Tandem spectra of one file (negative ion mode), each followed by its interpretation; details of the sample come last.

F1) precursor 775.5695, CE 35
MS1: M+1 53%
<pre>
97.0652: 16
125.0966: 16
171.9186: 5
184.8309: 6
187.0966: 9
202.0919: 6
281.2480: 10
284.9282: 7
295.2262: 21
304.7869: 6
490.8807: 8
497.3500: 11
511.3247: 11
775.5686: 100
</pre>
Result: Tentative composition C46H79O9-. Retention time: 241 s.
Peaks: 775.5686 precursor; 511.3247 C28H47O8-; 497.3500 C28H49O7-; 295.2262 C18H31O3-; 281.2480 C18H33O2-; 187.0966 C9H15O4-; 125.0966 C8H13O-; 97.0652 C6H9O-

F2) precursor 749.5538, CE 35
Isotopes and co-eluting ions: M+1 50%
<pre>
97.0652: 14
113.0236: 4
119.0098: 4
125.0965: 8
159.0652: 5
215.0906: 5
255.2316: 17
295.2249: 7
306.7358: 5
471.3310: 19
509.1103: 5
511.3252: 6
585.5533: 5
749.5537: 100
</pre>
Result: Tentative composition C44H77O9-. Another ion of the same compound would help confirm this. Retention time: 241 s.
Peaks: 749.5537 precursor; 511.3252 C28H47O8-; 471.3310 C26H47O7-; 295.2249 C18H31O3-; 255.2316 C16H31O2-; 215.0906 C10H15O5-; 159.0652 C7H11O4-; 125.0965 C8H13O-; 113.0236 C5H5O3-; 97.0652 C6H9O-

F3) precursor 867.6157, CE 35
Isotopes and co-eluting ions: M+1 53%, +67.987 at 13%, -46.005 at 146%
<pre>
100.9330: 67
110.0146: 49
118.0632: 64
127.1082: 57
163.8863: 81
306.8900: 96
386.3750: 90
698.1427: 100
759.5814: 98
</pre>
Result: Composition C49H87O12-; not identified further. Another ion of the same compound would help confirm this. Retention time: 241 s.

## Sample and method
Species: Homo sapiens
Mass spectrometer: Obitrap ID-X Tribrid
Material: tibial bone
Time: 2-10 days (fresh, pre-placement)
Clinical group: deceased body donor
Method: HILIC, negative ESI, metabolomics
Decomposition stage: Fresh
Study: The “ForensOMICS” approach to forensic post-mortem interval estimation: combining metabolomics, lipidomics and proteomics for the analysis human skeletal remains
